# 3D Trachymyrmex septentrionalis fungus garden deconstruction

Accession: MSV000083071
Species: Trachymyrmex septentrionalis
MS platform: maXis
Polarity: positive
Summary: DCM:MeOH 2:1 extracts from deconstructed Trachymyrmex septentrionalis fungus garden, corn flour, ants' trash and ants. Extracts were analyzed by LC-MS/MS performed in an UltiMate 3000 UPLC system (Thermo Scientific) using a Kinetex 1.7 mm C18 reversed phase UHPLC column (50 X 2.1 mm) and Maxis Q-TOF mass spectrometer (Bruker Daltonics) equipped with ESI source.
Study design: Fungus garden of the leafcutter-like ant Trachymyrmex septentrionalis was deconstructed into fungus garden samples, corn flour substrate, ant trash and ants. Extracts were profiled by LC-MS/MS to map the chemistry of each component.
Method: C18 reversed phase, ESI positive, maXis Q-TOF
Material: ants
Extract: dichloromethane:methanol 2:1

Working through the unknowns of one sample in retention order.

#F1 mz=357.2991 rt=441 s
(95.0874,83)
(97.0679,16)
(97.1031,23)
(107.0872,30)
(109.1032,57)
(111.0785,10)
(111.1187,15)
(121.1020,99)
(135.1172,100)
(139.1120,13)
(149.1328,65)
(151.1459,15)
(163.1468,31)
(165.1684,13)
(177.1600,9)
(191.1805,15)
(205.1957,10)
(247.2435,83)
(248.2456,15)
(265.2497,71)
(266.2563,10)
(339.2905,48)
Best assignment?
Best ion formula, uncertain: C21H41O4+. Another ion of the same compound would help confirm this. Estimated probability 0.70.
Fragment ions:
- m/z 121.1020 C9H13+
- m/z 135.1172 C10H15+
- m/z 139.1120 C9H15O+
- m/z 149.1328 C11H17+
- m/z 191.1805 C14H23+ loss of C7H18O4
- m/z 247.2435 C18H31+ loss of C3H10O4
- m/z 339.2905 C21H39O3+ loss of H2O

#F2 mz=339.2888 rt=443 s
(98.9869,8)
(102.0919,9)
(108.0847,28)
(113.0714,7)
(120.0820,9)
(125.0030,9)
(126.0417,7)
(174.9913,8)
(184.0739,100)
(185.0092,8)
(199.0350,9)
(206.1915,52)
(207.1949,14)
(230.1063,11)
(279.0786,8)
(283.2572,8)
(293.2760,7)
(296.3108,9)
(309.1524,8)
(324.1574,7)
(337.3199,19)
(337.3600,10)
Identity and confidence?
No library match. No confident formula. By mass alone: 113.0714 C5H9N2O+, 102.0919 C5H12NO+.

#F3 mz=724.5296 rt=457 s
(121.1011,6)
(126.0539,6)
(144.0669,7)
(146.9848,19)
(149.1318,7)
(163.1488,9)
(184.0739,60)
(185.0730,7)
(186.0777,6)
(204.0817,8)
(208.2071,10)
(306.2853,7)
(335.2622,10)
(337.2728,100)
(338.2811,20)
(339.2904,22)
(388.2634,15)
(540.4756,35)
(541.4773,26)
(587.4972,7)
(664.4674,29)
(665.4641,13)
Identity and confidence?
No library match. No confident formula. By mass alone: 163.1488 C12H19+, 149.1318 C11H17+, 121.1011 C9H13+.

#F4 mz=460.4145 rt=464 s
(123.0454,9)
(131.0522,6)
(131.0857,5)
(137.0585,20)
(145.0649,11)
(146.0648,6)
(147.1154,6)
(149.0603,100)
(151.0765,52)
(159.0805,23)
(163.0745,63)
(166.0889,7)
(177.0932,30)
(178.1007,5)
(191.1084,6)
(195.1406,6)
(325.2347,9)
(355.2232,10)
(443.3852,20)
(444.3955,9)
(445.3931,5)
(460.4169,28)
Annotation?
Best ion formula, uncertain: C30H54NO2+. Estimated probability 0.83.
Fragment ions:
- m/z 131.0857 C10H11+
- m/z 145.0649 C10H9O+
- m/z 149.0603 C9H9O2+
- m/z 151.0765 C9H11O2+
- m/z 159.0805 C11H11O+
- m/z 460.4169 C30H54NO2+ precursor

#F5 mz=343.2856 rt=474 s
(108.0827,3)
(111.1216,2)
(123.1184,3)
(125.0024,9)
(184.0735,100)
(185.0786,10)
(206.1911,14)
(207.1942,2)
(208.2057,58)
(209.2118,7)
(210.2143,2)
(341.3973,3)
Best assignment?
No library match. Ranked ion formulas (unconfirmed): C21H35N4+ (score 0.08, explains 48%).

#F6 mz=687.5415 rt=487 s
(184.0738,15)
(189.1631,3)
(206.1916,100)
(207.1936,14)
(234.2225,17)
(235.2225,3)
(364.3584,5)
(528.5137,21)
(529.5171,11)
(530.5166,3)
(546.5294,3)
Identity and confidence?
Probably PE-Cer 36:2;O2, C38H75N2O6P, as [M+H]+. Estimated probability 0.82.
Fragment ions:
- m/z 184.0738 C5H15NO4P+
- m/z 206.1916 C14H24N+
- m/z 234.2225 C16H28N+
- m/z 364.3584 C24H46NO+
- m/z 528.5137 C36H66NO+ loss of C2H10NO5P

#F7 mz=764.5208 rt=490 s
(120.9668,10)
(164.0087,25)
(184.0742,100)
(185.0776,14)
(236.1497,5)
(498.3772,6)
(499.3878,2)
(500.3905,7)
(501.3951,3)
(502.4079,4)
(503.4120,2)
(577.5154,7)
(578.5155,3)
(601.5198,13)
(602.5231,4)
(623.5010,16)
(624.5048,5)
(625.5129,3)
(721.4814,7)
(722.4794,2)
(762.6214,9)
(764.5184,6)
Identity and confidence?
Best ion formula, uncertain: C41H76NNaO8P+. Class: Glycerophospholipids. Estimated probability 0.58.
Fragment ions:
- m/z 164.0087 C2H8NNaO4P+
- m/z 236.1497 C10H22NO5+
- m/z 577.5154 C35H70NaO4+ loss of C6H6NO4P
- m/z 623.5010 C39H68NaO4+ loss of C2H8NO4P
- m/z 721.4814 C39H71NaO8P+ loss of C2H5N
- m/z 764.5184 C41H76NNaO8P+ precursor

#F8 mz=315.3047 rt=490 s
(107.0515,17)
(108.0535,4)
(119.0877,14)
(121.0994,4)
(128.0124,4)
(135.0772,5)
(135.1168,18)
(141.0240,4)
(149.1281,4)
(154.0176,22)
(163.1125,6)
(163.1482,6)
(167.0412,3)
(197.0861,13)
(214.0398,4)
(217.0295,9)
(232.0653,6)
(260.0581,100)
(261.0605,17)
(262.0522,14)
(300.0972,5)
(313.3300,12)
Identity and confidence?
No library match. No confident formula. By mass alone: 163.1482 C12H19+, 135.1168 C10H15+.

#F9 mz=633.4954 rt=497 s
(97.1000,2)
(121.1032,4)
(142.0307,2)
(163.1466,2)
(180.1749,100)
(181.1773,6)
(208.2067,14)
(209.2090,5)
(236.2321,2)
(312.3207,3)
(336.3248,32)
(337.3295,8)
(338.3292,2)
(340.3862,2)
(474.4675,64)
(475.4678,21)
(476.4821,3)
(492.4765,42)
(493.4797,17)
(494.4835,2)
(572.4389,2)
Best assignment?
Probably PE-Cer 32:1;O2, C34H69N2O6P, as [M+H]+. Estimated probability 0.75.
Fragment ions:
- m/z 180.1749 C12H22N+
- m/z 208.2067 C14H26N+
- m/z 336.3248 C22H42NO+
- m/z 474.4675 C32H60NO+ loss of C2H10NO5P
- m/z 492.4765 C32H62NO2+ loss of C2H8NO4P

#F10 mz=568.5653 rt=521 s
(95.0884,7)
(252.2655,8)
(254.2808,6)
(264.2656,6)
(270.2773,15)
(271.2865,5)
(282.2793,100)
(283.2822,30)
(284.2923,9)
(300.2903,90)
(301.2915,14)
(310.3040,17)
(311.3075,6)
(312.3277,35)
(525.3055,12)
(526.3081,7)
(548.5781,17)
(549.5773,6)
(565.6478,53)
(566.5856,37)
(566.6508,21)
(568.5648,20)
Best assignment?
Ion C36H74NO3+, likely [M+H]+ of C36H73NO3; structure open. Estimated probability 0.85.
Fragment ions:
- m/z 282.2793 C18H36NO+
- m/z 300.2903 C18H38NO2+
- m/z 312.3277 C20H42NO+
- m/z 568.5648 C36H74NO3+ precursor

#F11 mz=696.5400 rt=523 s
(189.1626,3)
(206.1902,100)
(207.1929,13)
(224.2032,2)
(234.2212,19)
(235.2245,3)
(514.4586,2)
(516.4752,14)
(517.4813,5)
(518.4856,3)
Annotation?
Tentatively the lipid HexCer 34:3;O2 (C40H73NO8, [M+H]+). Estimated probability 0.60.
Fragment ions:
- m/z 206.1902 C14H24N+
- m/z 234.2212 C16H28N+

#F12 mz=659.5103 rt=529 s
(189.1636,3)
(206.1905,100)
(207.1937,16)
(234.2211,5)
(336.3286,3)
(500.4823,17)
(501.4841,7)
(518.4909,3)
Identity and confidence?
Probably PE-Cer 34:2;O2, C36H71N2O6P, as [M+H]+. Estimated probability 0.78.
Fragment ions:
- m/z 206.1905 C14H24N+
- m/z 234.2211 C16H28N+
- m/z 500.4823 C34H62NO+ loss of C2H10NO5P

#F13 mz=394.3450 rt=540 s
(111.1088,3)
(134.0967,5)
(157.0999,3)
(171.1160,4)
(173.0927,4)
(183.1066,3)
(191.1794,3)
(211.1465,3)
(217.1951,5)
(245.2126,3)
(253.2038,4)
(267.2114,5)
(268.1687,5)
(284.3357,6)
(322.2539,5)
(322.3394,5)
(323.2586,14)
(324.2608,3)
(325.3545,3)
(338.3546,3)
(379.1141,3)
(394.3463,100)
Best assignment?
Ion formula C28H44N+; adduct and structure open. A better scan would help confirm this.

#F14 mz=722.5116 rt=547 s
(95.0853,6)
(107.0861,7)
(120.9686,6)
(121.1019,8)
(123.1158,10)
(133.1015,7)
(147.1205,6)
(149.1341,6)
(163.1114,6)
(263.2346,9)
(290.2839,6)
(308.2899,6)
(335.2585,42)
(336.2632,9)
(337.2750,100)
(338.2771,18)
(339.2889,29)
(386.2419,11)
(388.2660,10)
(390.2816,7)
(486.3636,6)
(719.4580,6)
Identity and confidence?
Best ion formula, uncertain: C41H73NO7P+. Class: Glycerophospholipids. A better scan would help confirm this. Estimated probability 0.72.
Fragment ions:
- m/z 95.0853 C7H11+
- m/z 107.0861 C8H11+
- m/z 120.9686 C2H2O4P+
- m/z 121.1019 C9H13+
- m/z 133.1015 C10H13+
- m/z 163.1114 C11H15O+
- m/z 290.2839 C20H36N+
- m/z 335.2585 C21H35O3+
- m/z 337.2750 C21H37O3+
- m/z 339.2889 C21H39O3+
- m/z 390.2816 C27H36NO+

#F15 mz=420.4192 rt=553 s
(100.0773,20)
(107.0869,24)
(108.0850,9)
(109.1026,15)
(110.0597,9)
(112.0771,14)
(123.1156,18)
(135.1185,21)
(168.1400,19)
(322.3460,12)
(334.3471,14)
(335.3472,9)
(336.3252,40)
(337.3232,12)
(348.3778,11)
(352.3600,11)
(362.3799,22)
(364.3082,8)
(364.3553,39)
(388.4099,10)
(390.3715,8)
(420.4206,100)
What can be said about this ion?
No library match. No confident formula.
